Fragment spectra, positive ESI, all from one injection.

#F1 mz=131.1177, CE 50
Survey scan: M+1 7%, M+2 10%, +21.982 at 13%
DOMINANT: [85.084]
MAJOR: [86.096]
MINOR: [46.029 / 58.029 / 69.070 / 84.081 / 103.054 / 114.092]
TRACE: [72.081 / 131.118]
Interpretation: Composition C6H15N2O+; not identified further. Observed at 823 s.

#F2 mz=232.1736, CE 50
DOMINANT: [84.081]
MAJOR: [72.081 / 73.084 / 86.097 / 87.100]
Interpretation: [M+H]+ of C11H22N2O3; a weak lead is ValylIsoleucine, CCC(C)C(NC(=O)C(N)C(C)C)C(=O)O or something close to it. Class: Carboxylic acids and derivatives. The selected precursor is its M+1 isotope peak. Observed at 823 s.

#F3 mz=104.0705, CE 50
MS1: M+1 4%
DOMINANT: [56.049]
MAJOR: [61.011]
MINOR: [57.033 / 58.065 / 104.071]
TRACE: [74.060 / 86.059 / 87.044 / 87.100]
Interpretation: Ion C4H10NO2+, likely [M+H]+ of C4H9NO2; structure open. Observed at 823 s.
Annotated peaks: m/z 56.049 C3H6N+ (loss of CH4O2) | m/z 57.033 C3H5O+ (loss of CH5NO) | m/z 58.065 C3H8N+ (loss of CH2O2) | m/z 104.071 C4H10NO2+ precursor
Chance of each structure for C4H9NO2 [M+H]+: (3-aminooxetan-3-yl)methanol, NC1(CO)COC1, p=0.11 | none of these, p=0.89

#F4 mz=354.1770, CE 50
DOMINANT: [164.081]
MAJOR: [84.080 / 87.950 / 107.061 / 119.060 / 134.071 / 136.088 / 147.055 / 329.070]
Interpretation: Ion C15H24N5O5+, likely [M+H]+ of C15H23N5O5; structure open. Observed at 824 s.
Annotated peaks: m/z 84.080 C5H10N+ | m/z 107.061 C6H7N2+ | m/z 119.060 C7H7N2+ | m/z 134.071 C7H8N3+ | m/z 136.088 C7H10N3+ | m/z 147.055 C8H7N2O+ | m/z 164.081 C8H10N3O+

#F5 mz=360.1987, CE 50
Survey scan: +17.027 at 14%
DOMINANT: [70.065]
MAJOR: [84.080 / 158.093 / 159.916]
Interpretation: Ion C13H26N7O5+, likely [M+H]+ of C13H25N7O5; structure open. Class: Polypeptides. A better scan would help confirm this. Observed at 824 s.
Annotated peaks: m/z 70.065 C4H8N+ | m/z 84.080 C5H10N+ | m/z 158.093 C6H12N3O2+

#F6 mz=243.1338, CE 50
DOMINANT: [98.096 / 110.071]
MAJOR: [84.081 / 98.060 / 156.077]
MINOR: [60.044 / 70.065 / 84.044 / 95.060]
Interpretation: Composition C11H19N2O4+; not identified further. A better scan would help confirm this. The spectrum may be mixed. Observed at 824 s.
Annotated peaks: m/z 60.044 C2H6NO+ | m/z 70.065 C4H8N+ | m/z 84.044 C4H6NO+ | m/z 84.081 C5H10N+ | m/z 95.060 C5H7N2+ | m/z 98.060 C5H8NO+ | m/z 98.096 C6H12N+

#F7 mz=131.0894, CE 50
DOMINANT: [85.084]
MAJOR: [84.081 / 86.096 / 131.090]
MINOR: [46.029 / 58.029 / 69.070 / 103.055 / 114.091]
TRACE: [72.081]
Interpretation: Composition C6H12NO2+; not identified further. The selected precursor is its M+1 isotope peak. The spectrum may be mixed. Observed at 824 s.

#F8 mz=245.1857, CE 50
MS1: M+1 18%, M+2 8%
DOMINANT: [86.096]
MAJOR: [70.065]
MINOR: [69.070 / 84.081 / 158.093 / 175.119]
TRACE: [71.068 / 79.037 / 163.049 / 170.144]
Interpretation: [M+H]+ of C12H24N2O3; a weak lead is H-Leu-Ile-OH, CCC(C)C(NC(=O)C(N)CC(C)C)C(=O)O or something close to it. Class: Carboxylic acids and derivatives. Observed at 824 s.
Annotated peaks: m/z 69.070 C5H9+ | m/z 70.065 C4H8N+ | m/z 84.081 C5H10N+ | m/z 86.096 C5H12N+

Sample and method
Mass spectrometer: Thermo Orbitrap Exploris 240
Run type: pooled QC
This injection: material: Bacterial cells
Project: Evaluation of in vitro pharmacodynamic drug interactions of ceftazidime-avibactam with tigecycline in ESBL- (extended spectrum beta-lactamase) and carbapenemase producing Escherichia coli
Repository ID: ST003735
